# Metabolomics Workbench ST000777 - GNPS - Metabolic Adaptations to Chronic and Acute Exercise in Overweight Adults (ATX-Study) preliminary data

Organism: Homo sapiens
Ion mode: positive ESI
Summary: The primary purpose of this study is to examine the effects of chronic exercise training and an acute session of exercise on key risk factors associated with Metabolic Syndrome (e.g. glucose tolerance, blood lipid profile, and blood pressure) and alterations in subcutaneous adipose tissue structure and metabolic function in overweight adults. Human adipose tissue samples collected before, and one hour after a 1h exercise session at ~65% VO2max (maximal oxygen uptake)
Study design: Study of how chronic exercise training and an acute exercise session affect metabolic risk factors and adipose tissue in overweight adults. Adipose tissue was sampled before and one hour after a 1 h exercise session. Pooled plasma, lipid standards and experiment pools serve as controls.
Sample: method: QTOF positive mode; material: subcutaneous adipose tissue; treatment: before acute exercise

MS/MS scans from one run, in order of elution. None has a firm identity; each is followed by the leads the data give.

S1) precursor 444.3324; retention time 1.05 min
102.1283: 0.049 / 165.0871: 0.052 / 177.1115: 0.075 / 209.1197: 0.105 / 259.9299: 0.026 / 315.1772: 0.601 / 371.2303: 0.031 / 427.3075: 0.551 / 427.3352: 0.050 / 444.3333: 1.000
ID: Ion formula C24H46NO6+; adduct and structure open. (p = 1.00).
Peak formulas, by exact mass: 427.3075 C24H43O6+ loss of NH3; 444.3333 C24H46NO6+ precursor

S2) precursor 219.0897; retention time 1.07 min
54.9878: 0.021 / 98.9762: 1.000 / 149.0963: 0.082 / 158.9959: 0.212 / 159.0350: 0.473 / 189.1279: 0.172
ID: Likely metal adduct ion. (p = 0.71)

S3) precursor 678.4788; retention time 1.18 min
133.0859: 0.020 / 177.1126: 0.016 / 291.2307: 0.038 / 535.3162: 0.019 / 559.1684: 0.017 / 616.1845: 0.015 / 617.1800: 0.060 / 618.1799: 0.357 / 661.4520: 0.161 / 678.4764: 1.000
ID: Tentative composition C35H68NO11+.

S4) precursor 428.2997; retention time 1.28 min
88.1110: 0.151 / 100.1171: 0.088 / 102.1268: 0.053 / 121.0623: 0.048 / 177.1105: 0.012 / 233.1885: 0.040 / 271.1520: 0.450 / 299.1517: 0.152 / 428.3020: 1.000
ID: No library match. No formula scored well. Small ions: 102.1268 C6H16N+, 88.1110 C5H14N+.

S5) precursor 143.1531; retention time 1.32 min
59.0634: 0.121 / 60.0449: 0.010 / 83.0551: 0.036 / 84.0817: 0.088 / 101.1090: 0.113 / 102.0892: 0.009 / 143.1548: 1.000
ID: Ion formula C8H19N2+; adduct and structure open. This scan alone may not settle the call.

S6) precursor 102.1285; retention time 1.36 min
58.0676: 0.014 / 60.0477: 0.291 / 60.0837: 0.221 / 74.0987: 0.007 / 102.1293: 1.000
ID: Tentative composition C6H16N+.

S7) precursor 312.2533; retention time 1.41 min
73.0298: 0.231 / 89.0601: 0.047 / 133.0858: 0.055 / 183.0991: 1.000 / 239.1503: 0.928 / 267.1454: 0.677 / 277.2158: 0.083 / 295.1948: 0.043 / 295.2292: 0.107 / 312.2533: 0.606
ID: Ion formula C18H34NO3+; adduct and structure open.

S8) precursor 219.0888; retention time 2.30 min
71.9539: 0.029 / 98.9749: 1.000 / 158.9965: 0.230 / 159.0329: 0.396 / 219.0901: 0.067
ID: Likely metal adduct ion. (p = 0.71)

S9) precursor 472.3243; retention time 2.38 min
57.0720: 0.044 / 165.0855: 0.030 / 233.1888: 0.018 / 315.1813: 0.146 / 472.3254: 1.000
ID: Ion C25H46NO7+, likely [M+NH4]+ of C25H42O7; structure open. This scan alone may not settle the call. (p = 0.76).
Candidates for C25H42O7 [M+NH4]+, with the chance of each: CC(C)(C)CC(C)(C)c1ccc(OCCOCCOCCOCCOCCOC=O)cc1 (in silico) (0.14); other (0.86)
Peak formulas, by exact mass: 233.1888 C16H25O+; 315.1813 C16H27O6+; 472.3254 C25H46NO7+ precursor

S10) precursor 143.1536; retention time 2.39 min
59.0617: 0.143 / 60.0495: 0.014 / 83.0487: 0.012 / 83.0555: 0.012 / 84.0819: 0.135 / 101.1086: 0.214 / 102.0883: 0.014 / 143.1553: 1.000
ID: Ion C8H19N2+, likely [M+H]+ of C8H18N2; structure open. (p = 0.87).
Candidates for C8H18N2 [M+H]+, with the chance of each: N,N'-di(propan-2-yl)ethene-1,2-diamine, CC(C)NC=CNC(C)C (0.06); N,N'-di(propan-2-yl)ethanimidamide, CC(=NC(C)C)NC(C)C (0.06); other (0.88)
Peak formulas, by exact mass: 59.0617 C2H7N2+ loss of C6H12; 84.0819 C5H10N+ loss of C3H9N; 101.1086 C5H13N2+ loss of C3H6; 143.1553 C8H19N2+ precursor

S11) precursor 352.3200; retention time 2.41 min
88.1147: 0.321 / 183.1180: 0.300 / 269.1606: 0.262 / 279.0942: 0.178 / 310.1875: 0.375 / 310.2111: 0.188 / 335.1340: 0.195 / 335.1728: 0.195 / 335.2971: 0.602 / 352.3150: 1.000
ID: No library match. No formula scored well.

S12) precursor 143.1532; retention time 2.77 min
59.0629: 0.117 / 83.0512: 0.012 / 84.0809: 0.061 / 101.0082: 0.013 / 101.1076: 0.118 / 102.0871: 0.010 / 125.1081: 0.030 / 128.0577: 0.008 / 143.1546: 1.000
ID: Ion C8H19N2+, likely [M+H]+ of C8H18N2; structure open. (p = 0.84).
Candidates for C8H18N2 [M+H]+, with the chance of each: N,N'-di(propan-2-yl)ethene-1,2-diamine, CC(C)NC=CNC(C)C (0.06); N,N'-di(propan-2-yl)ethanimidamide, CC(=NC(C)C)NC(C)C (0.06); other (0.88)
Peak formulas, by exact mass: 84.0809 C5H10N+ loss of C3H9N; 101.1076 C5H13N2+ loss of C3H6; 143.1546 C8H19N2+ precursor

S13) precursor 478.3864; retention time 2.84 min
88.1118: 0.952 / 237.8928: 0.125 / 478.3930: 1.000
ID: Tentative composition C29H52NO4+. This scan alone may not settle the call. (p = 0.81).
Peak formulas, by exact mass: 88.1118 C5H14N+; 478.3930 C29H52NO4+ precursor

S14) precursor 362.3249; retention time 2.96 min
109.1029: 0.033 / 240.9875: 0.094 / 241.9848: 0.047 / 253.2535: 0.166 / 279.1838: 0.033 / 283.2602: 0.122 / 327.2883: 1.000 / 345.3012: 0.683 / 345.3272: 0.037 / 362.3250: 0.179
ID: Probably MG 17:0, C20H40O4, as [M+NH4]+. (p = 0.81).
Peak formulas, by exact mass: 253.2535 C17H33O+; 327.2883 C20H39O3+ loss of H2O + NH3; 345.3012 C20H41O4+ loss of NH3; 362.3250 C20H44NO4+ precursor

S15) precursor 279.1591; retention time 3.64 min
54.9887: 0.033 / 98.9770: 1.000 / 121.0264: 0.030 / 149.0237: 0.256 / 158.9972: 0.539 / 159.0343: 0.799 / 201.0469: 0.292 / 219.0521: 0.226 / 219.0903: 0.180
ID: Reads as calcium adduct ion (CaC10H27N2O4+). (p = 0.73)

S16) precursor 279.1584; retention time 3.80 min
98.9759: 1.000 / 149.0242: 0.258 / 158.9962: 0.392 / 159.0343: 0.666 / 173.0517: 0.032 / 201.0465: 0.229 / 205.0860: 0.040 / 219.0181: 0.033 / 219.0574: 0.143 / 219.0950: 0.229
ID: Reads as calcium adduct ion (CaC10H27N2O4+). (p = 0.73)

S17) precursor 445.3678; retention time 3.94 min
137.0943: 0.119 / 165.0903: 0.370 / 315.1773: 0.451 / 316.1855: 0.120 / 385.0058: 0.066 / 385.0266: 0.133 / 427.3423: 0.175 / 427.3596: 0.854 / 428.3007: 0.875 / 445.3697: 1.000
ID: Tentative composition C29H49O3+. This scan alone may not settle the call.

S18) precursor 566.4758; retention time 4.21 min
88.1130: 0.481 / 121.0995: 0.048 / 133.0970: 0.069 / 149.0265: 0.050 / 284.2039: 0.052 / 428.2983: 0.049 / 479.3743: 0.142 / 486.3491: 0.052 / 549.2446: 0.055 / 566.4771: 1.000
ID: Tentative composition C34H64NO5+. (p = 0.55).
Peak formulas, by exact mass: 88.1130 C5H14N+; 479.3743 C29H51O5+ loss of C5H13N; 566.4771 C34H64NO5+ precursor

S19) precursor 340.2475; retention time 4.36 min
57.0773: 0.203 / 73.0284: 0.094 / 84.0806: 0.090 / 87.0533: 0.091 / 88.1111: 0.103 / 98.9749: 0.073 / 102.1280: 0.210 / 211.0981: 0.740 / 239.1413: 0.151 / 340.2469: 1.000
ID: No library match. Formula candidates: C19H34NO4+ (score 0.59, explains 60%). If C19H34NO4+: main product ions: 211.0981 C11H15O4+, 102.1280 C6H16N+, 88.1111 C5H14N+, 84.0806 C5H10N+, 73.0284 C3H5O2+.

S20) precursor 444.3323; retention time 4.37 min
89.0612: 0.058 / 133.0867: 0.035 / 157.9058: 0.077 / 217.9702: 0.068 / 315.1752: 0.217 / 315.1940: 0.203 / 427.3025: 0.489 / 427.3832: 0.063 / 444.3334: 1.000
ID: Tentative composition C24H46NO6+. This scan alone may not settle the call.

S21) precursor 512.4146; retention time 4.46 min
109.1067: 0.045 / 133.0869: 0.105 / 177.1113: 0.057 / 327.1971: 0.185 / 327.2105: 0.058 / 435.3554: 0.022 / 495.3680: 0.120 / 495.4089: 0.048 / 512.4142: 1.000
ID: Tentative composition C26H58NO8+.

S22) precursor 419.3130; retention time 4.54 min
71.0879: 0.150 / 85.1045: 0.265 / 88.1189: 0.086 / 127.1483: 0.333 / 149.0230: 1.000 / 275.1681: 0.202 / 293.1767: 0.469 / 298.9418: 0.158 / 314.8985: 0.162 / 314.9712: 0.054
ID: Ion C26H43O4+, likely [M+H]+ of C26H42O4; structure open. This scan alone may not settle the call. (p = 0.72).
Candidates for C26H42O4 [M+H]+, with the chance of each: Diisononyl phthalate, CC(C)CCCCCCOC(=O)c1ccccc1C(=O)OCCCCCCC(C)C (0.25); Octyl decyl phthalate, CCCCCCCCCCOC(=O)c1ccccc1C(=O)OCCCCCCCC (0.05); Dinonyl phthalate, CCCCCCCCCOC(=O)c1ccccc1C(=O)OCCCCCCCCC (0.04); 2-O-(5-methylhexyl) 1-O-undecyl benzene-1,2-dicarboxylate, CCCCCCCCCCCOC(=O)c1ccccc1C(=O)OCCCCC(C)C (0.04); Di(2-nonyl) phthalate, CCCCCCCC(C)OC(=O)c1ccccc1C(=O)OC(C)CCCCCCC (0.03); other (0.59)
Peak formulas, by exact mass: 127.1483 C9H19+; 149.0230 C8H5O3+; 293.1767 C17H25O4+

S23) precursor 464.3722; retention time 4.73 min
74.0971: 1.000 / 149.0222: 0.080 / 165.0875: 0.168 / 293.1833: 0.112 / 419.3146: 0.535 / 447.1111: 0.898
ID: Tentative composition C28H50NO4+. (p = 0.50).
Peak formulas, by exact mass: 74.0971 C4H12N+; 149.0222 C8H5O3+; 419.3146 C26H43O4+ loss of C2H7N

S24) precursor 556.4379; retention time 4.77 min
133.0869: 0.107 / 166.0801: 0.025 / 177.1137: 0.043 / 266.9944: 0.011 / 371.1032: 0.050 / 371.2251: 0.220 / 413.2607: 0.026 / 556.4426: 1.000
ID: Tentatively Octaethylene glycol monododecyl ether, CCCCCCCCCCCCOCCOCCOCCOCCOCCOCCOCCOCCO or a related isomer (C28H58O9, [M+NH4]+). (p = 0.52).
Candidates for C28H58O9 [M+NH4]+, with the chance of each: Octaethylene glycol monododecyl ether, CCCCCCCCCCCCOCCOCCOCCOCCOCCOCCOCCOCCO (0.32); CCCCCCCCCCC(C)OCCOCCOCCOCCOCCOCCOCCOCCO (in silico) (0.04); other (0.64)
Peak formulas, by exact mass: 133.0869 C6H13O3+; 177.1137 C8H17O4+; 371.2251 C16H35O9+; 556.4426 C28H62NO9+ precursor

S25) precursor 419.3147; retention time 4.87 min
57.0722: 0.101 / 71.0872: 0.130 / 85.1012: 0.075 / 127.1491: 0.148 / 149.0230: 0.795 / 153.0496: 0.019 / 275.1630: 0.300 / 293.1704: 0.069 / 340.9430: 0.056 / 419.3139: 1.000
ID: Likely Diisononyl phthalate, CC(C)CCCCCCOC(=O)c1ccccc1C(=O)OCCCCCCC(C)C or a close isomer (C26H42O4, [M+H]+). (p = 0.76).
Candidates for C26H42O4 [M+H]+, with the chance of each: Diisononyl phthalate, CC(C)CCCCCCOC(=O)c1ccccc1C(=O)OCCCCCCC(C)C (0.76); Bis(3,5,5-trimethylhexyl) phthalate, CC(CCOC(=O)c1ccccc1C(=O)OCCC(C)CC(C)(C)C)CC(C)(C)C (0.08); other (0.16)
Peak formulas, by exact mass: 85.1012 C6H13+; 127.1491 C9H19+; 149.0230 C8H5O3+; 275.1630 C17H23O3+; 419.3139 C26H43O4+ precursor

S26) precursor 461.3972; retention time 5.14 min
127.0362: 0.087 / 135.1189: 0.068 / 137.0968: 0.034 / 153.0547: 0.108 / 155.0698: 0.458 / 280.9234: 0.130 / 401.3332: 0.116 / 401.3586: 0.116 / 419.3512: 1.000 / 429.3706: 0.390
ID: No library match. Formula candidates: C30H53O3+ (score 0.80, explains 64%). The first would be C30H52O3 as [M+H]+. If C30H53O3+: assigned ions: 429.3706 C29H49O2+, 419.3512 C27H47O3+, 155.0698 C8H11O3+, 153.0547 C8H9O3+. Neutral losses: CH4O to 429.3706, C3H6 to 419.3512.

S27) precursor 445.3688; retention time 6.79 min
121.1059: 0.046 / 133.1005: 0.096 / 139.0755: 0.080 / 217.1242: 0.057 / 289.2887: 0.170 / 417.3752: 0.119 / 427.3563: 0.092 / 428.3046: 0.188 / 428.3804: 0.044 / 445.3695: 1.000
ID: Tentative composition C29H49O3+. This scan alone may not settle the call. (p = 0.85).
Candidates for C29H48O3 [M+H]+, with the chance of each: b-hydroxy-4b-methyl-5a-cholest-7-ene-4a-carboxylate, CC(C)CCCC(C)C1CCC2C3=CCC4C(C)(CCC(O)C4(C)C(=O)O)C3CCC21C (0.06); 4alpha-carboxy-4beta-methyl-5alpha-cholest-8-en-3beta-ol, CC(C)CCCC(C)C1CCC2C3=C(CCC21C)C1(C)CCC(O)C(C)(C(=O)O)C1CC3 (0.06); CCC(C(C)C)C(O)C(O)C(C)C1CCC2C3CC(=O)C45CC4CCC5(C)C3CCC12C (0.06); CC(C)CCCC(C)C1CCC2C3CCC4(O)CC5OC(=O)CC5CC4(C)C3CCC12C (0.05); other (0.77)
Peak formulas, by exact mass: 133.1005 C10H13+; 139.0755 C8H11O2+; 217.1242 C14H17O2+; 289.2887 C21H37+; 417.3752 C28H49O2+ loss of CO; 427.3563 C29H47O2+ loss of H2O; 445.3695 C29H49O3+ precursor

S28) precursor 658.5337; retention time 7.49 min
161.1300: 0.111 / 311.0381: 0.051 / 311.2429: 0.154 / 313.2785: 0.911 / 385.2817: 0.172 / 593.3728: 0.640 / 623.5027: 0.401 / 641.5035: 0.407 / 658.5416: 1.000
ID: Tentative composition C41H72NO5+. This scan alone may not settle the call. (p = 0.85).
Peak formulas, by exact mass: 623.5027 C41H67O4+ loss of H2O + NH3; 658.5416 C41H72NO5+ precursor

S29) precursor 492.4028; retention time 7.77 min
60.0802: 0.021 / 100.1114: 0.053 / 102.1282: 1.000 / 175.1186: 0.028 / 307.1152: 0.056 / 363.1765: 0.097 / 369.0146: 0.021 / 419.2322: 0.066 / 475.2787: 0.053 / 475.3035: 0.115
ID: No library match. Formula candidates: C30H54NO4+ (score 0.43, explains 45%). Small ions: 102.1282 C6H16N+, 100.1114 C6H14N+.

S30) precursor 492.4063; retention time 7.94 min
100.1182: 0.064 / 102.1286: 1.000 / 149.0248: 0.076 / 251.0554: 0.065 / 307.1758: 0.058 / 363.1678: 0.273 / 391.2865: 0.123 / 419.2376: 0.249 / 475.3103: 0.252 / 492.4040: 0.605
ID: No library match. Formula candidates: C30H54NO4+ (score 0.13, explains 41%). Small ions: 102.1286 C6H16N+.

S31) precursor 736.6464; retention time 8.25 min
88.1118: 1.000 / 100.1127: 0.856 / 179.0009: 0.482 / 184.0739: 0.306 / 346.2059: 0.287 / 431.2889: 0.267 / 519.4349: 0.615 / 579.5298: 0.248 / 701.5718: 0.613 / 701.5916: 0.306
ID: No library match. No formula scored well. Small ions: 100.1127 C6H14N+, 88.1118 C5H14N+.

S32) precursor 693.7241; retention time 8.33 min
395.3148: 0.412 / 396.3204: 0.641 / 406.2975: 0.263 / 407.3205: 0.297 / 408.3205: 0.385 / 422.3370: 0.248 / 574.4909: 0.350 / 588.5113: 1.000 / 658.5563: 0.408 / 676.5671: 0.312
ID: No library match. No formula scored well.

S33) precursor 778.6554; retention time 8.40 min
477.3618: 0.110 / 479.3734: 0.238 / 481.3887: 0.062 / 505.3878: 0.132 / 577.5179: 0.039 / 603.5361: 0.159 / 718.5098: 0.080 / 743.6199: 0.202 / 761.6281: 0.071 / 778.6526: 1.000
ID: Tentative composition C47H88NO7+.
Peak formulas, by exact mass: 477.3618 C29H49O5+; 479.3734 C29H51O5+; 481.3887 C29H53O5+; 505.3878 C31H53O5+; 577.5179 C37H69O4+; 603.5361 C39H71O4+; 743.6199 C47H83O6+ loss of H2O + NH3; 761.6281 C47H85O7+ loss of NH3; 778.6526 C47H88NO7+ precursor

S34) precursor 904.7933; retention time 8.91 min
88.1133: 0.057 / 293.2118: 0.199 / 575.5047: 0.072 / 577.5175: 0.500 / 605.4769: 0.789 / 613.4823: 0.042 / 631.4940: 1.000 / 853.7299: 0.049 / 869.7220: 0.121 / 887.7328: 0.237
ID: Tentative composition C56H106NO7+. (p = 0.57).
Peak formulas, by exact mass: 293.2118 C18H29O3+; 575.5047 C37H67O4+; 577.5175 C37H69O4+; 605.4769 C37H65O6+
